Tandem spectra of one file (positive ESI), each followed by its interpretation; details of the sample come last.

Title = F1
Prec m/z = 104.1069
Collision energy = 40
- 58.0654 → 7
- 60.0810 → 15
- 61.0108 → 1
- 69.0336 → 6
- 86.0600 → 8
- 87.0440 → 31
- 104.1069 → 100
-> Ion formula C5H14NO+; adduct and structure open. The spectrum may be mixed. Eluted at 368 s.

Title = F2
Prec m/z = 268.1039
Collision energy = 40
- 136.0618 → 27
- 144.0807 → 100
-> Ion formula C10H14N5O4+; adduct and structure open. The spectrum may be mixed. Eluted at 368 s.

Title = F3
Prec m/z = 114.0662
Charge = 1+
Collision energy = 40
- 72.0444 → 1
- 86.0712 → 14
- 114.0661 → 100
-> Tentatively Creatinine, CN1CC(=O)NC1=N or a related isomer (C4H7N3O, [M+H]+). Eluted at 381 s.
Peak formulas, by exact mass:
- m/z 114.0661 C4H8N3O+ precursor
- m/z 86.0712 C3H8N3+ loss of CO
- m/z 72.0444 C3H6NO+ loss of CH2N2
Possible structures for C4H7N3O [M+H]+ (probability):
- 0.34 Creatinine, CN1CC(=O)NC1=N
- 0.66 something else

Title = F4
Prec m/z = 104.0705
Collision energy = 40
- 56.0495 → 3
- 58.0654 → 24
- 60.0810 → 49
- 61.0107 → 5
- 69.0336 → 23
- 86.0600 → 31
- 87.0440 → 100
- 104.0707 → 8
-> Ion formula C4H10NO2+; adduct and structure open. This scan alone may not settle the call. The spectrum may be mixed. Eluted at 381 s.
Peak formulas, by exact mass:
- m/z 104.0707 C4H10NO2+ precursor
- m/z 87.0440 C4H7O2+ loss of NH3
- m/z 86.0600 C4H8NO+ loss of H2O
- m/z 69.0336 C4H5O+ loss of H2O + NH3
- m/z 60.0810 C3H10N+ loss of CO2
- m/z 58.0654 C3H8N+ loss of CH2O2

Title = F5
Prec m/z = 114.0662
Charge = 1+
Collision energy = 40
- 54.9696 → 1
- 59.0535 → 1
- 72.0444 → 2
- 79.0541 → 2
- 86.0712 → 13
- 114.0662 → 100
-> C4H8N3O+; most likely C4H7N3O as [M+H]+. No structure assigned. Eluted at 370 s.
Peak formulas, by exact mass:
- m/z 114.0662 C4H8N3O+ precursor
- m/z 86.0712 C3H8N3+ loss of CO
- m/z 72.0444 C3H6NO+ loss of CH2N2
Possible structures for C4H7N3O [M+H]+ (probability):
- 0.19 Creatinine, Cn1cc(O)nc1N
- 0.81 something else

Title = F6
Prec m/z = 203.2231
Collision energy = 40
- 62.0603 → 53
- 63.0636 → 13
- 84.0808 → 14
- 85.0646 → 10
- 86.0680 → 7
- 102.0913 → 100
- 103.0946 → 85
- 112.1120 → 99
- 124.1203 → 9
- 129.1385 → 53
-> Ion formula C10H27N4+; adduct and structure open. The spectrum may be mixed. Eluted at 368 s.

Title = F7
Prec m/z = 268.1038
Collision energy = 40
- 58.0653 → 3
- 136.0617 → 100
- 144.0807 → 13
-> Likely Adenosine, Nc1ncnc2c1ncn2C1OC(CO)C(O)C1O (C10H13N5O4, [M+H]+). Class: Purine nucleosides. Eluted at 380 s.
Peak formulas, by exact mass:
- m/z 136.0617 C5H6N5+ protonated adenine
Possible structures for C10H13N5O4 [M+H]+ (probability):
- 0.71 Adenosine, Nc1ncnc2c1ncn2C1OC(CO)C(O)C1O
- 0.29 something else

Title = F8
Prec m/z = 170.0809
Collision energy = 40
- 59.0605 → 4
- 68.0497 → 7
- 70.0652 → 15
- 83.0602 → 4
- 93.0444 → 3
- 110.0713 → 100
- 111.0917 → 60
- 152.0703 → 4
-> Tentative composition C8H12NO3+. This spectrum alone may not be enough to confirm it. The spectrum may be mixed. Eluted at 372 s.

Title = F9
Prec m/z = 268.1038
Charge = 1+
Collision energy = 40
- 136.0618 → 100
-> Tentatively Adenosine, Nc1ncnc2c1ncn2C1OC(CO)C(O)C1O or a related isomer (C10H13N5O4, [M+H]+). Eluted at 393 s.
Peak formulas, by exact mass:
- m/z 136.0618 C5H6N5+ loss of C5H8O4
Possible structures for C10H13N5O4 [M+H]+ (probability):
- 0.36 Adenosine, Nc1ncnc2c1ncn2C1OC(CO)C(O)C1O
- 0.64 something else

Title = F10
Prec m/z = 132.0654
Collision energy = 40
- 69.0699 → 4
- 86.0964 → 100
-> Tentative composition C5H10NO3+. Some main peaks are unassigned, so the spectrum may be mixed. The spectrum may be mixed. Eluted at 374 s.

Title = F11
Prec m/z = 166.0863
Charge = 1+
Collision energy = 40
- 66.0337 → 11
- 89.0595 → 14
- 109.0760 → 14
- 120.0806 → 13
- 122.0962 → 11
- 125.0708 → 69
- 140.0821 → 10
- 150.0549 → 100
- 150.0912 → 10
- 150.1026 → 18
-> C9H12NO2+; most likely C9H11NO2 as [M+H]+. No structure assigned. Eluted at 376 s.
Peak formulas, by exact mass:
- m/z 150.0549 C8H8NO2+ loss of CH4
- m/z 122.0962 C8H12N+ loss of CO2
- m/z 120.0806 C8H10N+ loss of CH2O2
- m/z 66.0337 C4H4N+ loss of C5H8O2
Possible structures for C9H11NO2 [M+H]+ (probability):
- 0.36 4-(Dimethylamino)benzoic acid, CN(C)c1ccc(C(=O)O)cc1
- 0.64 something else

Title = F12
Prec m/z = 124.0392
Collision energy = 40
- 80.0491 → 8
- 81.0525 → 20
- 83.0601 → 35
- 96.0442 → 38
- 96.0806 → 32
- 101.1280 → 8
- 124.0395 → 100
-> C6H6NO2+; most likely C6H5NO2 as [M+H]+. No structure assigned. The spectrum may be mixed. Eluted at 362 s.

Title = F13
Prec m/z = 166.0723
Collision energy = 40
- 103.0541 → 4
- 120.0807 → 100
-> Tentative composition C6H8N5O+. Some main peaks are unassigned, so the spectrum may be mixed. The spectrum may be mixed. Eluted at 385 s.

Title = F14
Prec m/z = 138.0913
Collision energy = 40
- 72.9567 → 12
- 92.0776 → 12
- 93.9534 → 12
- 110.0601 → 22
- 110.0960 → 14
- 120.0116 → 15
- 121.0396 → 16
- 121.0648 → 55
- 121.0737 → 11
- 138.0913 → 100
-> C8H12NO+; most likely C8H11NO as [M+H]+. No structure assigned. The spectrum may be mixed. Eluted at 362 s.
Peak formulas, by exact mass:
- m/z 138.0913 C8H12NO+ precursor
- m/z 121.0648 C8H9O+ loss of NH3
- m/z 110.0960 C7H12N+ loss of CO
- m/z 110.0601 C6H8NO+ loss of C2H4
Possible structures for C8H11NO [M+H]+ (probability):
- 0.12 6-methylidene-2-azabicyclo[2.2.2]octan-3-one, C=C1CC2CCC1NC2=O
- 0.88 something else

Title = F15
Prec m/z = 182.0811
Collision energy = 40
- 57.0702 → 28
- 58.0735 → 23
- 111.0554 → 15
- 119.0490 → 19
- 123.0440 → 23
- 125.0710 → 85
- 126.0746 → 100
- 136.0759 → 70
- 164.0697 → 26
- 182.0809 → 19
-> Ion formula C9H12NO3+; adduct and structure open. The spectrum may be mixed. Eluted at 370 s.

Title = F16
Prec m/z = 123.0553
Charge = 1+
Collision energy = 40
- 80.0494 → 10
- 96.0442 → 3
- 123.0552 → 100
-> Tentatively Nicotinamide, NC(=O)c1cccnc1 or a related isomer (C6H6N2O, [M+H]+). Class: Pyridines and derivatives. Eluted at 360 s.
Peak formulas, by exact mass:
- m/z 123.0552 C6H7N2O+ precursor
- m/z 96.0442 C5H6NO+ loss of HCN
- m/z 80.0494 C5H6N+ loss of HNCO
Possible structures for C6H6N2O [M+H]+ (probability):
- 0.44 Nicotinamide, NC(=O)c1cccnc1
- 0.08 Isonicotinamide, NC(=O)c1ccncc1
- 0.48 something else

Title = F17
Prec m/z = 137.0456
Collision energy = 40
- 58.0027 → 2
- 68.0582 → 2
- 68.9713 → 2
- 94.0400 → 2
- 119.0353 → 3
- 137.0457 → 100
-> C5H5N4O+; most likely C5H4N4O as [M+H]+. No structure assigned. The spectrum may be mixed. Eluted at 364 s.
Peak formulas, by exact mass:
- m/z 137.0457 C5H5N4O+ precursor
- m/z 119.0353 C5H3N4+ loss of H2O
- m/z 94.0400 C4H4N3+ loss of HNCO
Possible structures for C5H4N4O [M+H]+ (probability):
- 0.37 2-Hydroxypurine, O=c1ncc2[nH]cnc2[nH]1
- 0.10 Hypoxanthine, Oc1ncnc2nc[nH]c12
- 0.53 something else

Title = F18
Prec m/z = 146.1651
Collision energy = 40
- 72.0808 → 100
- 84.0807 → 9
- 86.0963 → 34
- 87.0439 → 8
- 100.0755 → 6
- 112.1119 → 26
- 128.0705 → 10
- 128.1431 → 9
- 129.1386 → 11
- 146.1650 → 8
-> [M+H]+ of C7H19N3; probably spermidine, NCCCCNCCCN or a near isomer. The spectrum may be mixed. Eluted at 383 s.
Peak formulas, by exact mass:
- m/z 146.1650 C7H20N3+ precursor
- m/z 129.1386 C7H17N2+ loss of NH3
- m/z 86.0963 C5H12N+ loss of C2H8N2
- m/z 72.0808 C4H10N+ loss of C3H10N2
Possible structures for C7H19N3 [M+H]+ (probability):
- 0.45 spermidine, NCCCCNCCCN
- 0.55 something else

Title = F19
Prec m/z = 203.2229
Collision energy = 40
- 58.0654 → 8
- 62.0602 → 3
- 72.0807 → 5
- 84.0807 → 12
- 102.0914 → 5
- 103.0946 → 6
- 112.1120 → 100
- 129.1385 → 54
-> Ion formula C10H27N4+; adduct and structure open. Some main peaks are unassigned, so the spectrum may be mixed. Eluted at 381 s.

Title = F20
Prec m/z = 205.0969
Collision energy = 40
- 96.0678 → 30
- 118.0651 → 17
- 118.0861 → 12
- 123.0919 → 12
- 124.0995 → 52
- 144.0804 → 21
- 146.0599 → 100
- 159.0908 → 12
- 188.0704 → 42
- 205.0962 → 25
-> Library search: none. Formula: undetermined. Mass differences fit NH3 to 188.0704, CH2O2 to 159.0908. Low-mass fragments fit 144.0804 C10H10N+, 123.0919 C7H11N2+, 118.0651 C8H8N+. Eluted at 395 s.

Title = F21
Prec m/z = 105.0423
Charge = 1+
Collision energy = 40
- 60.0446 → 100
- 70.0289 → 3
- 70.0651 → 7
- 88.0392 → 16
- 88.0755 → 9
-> Ion formula C4H6N2Na+; adduct and structure open. This ion alone may not settle the call. Some main peaks are unassigned, so the spectrum may be mixed. Eluted at 360 s.

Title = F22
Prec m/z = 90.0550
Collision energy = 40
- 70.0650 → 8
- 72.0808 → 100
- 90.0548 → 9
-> Ion formula C3H8NO2+; adduct and structure open. Some main peaks are unassigned, so the spectrum may be mixed. Eluted at 364 s.

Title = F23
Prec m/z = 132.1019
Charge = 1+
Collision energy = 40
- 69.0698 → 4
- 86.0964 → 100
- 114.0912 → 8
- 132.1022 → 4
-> Tentatively Isoleucine, CCC(C)C(N)C(=O)O or a related isomer (C6H13NO2, [M+H]+). Eluted at 383 s.
Peak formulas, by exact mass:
- m/z 132.1022 C6H14NO2+ precursor
- m/z 114.0912 C6H12NO+ loss of H2O
- m/z 86.0964 C5H12N+ loss of CH2O2
Possible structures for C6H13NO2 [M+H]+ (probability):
- 0.53 Isoleucine, CCC(C)C(N)C(=O)O
- 0.09 Leucine, CC(C)CC(N)C(=O)O
- 0.03 Norleucine, CCCCC(N)C(=O)O
- 0.35 something else

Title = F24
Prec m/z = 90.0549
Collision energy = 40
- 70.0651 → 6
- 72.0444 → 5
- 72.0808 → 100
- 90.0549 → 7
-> Ion formula C3H8NO2+; adduct and structure open. Some main peaks are unassigned, so the spectrum may be mixed. Eluted at 376 s.

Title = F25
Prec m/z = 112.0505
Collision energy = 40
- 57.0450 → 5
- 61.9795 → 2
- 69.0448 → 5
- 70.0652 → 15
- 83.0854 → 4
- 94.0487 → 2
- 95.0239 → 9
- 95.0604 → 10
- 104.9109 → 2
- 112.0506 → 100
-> C4H6N3O+; most likely C4H5N3O as [M+H]+. No structure assigned. Eluted at 393 s.

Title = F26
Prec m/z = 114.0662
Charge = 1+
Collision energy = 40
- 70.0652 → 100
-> C4H8N3O+; most likely C4H7N3O as [M+H]+. No structure assigned. Eluted at 387 s.

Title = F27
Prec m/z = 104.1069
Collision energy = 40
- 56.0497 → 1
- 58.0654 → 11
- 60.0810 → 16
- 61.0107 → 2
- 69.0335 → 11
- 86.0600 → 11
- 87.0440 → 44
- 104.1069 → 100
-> Ion formula C5H14NO+; adduct and structure open. The spectrum may be mixed. Eluted at 391 s.

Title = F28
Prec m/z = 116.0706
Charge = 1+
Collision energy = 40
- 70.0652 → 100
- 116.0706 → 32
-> C5H10NO2+; most likely C5H9NO2 as [M+H]+. No structure assigned. Class: Carboxylic acids and derivatives. Eluted at 362 s.
Peak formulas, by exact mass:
- m/z 116.0706 C5H10NO2+ precursor
- m/z 70.0652 C4H8N+ loss of CH2O2
Possible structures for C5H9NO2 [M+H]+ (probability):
- 0.36 Proline, O=C(O)C1CCCN1
- 0.64 something else

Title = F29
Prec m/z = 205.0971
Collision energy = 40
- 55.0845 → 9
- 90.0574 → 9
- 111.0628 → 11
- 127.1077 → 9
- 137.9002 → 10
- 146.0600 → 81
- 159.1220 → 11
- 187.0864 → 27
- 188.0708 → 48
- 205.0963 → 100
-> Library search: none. Formula: undetermined. Mass differences fit NH3 to 188.0708, H2O to 187.0864. Eluted at 382 s.

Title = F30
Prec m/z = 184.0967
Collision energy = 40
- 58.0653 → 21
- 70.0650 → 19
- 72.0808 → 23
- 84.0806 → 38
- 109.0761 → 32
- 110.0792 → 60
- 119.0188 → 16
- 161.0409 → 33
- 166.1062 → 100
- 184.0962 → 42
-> Ion formula C9H14NO3+; adduct and structure open. This ion alone may not settle the call. The spectrum may be mixed. Eluted at 364 s.

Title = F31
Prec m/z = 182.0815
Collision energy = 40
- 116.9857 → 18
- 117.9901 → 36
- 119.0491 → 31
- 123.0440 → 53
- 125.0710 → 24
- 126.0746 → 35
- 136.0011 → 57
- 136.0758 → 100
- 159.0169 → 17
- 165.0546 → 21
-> Tentative composition C9H12NO3+. The spectrum may be mixed. Eluted at 397 s.

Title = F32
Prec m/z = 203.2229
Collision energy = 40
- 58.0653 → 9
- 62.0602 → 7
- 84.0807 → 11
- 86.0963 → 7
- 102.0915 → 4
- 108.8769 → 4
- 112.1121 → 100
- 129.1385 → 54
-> Ion formula C10H27N4+; adduct and structure open. Some main peaks are unassigned, so the spectrum may be mixed. Eluted at 395 s.

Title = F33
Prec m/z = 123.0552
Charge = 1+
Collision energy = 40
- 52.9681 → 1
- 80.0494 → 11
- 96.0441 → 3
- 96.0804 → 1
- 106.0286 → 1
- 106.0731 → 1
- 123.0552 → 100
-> Likely Nicotinamide, NC(=O)c1cccnc1 (C6H6N2O, [M+H]+). Class: Pyridines and derivatives. Eluted at 383 s.
Peak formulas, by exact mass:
- m/z 123.0552 C6H7N2O+ precursor
- m/z 106.0286 C6H4NO+ loss of NH3
- m/z 96.0441 C5H6NO+ loss of HCN
- m/z 80.0494 C5H6N+ loss of HNCO
Possible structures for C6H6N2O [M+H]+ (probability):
- 0.86 Nicotinamide, NC(=O)c1cccnc1
- 0.14 something else

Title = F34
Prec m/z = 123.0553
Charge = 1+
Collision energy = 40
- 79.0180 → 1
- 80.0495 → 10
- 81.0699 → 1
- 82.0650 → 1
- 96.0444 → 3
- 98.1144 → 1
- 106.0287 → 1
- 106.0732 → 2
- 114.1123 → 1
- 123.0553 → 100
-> Tentatively Nicotinamide, NC(=O)c1cccnc1 or a related isomer (C6H6N2O, [M+H]+). Eluted at 372 s.
Peak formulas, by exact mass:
- m/z 123.0553 C6H7N2O+ precursor
- m/z 106.0287 C6H4NO+ loss of NH3
- m/z 96.0444 C5H6NO+ loss of HCN
- m/z 80.0495 C5H6N+ loss of HNCO
- m/z 79.0180 C5H3O+ loss of CH4N2
Possible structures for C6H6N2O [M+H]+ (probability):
- 0.41 Nicotinamide, NC(=O)c1cccnc1
- 0.06 Isonicotinamide, NC(=O)c1ccncc1
- 0.53 something else

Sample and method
Species named by the depositors: Homo sapiens
Acquired on: Thermo Q Exactive Plus Orbitrap
Study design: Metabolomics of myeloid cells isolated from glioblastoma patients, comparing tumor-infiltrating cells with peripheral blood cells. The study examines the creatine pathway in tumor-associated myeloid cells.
This injection: material: Brain; chromatography: HILIC; Water''s Xbridge amide (100 x 3mm, 3.5 um)
Data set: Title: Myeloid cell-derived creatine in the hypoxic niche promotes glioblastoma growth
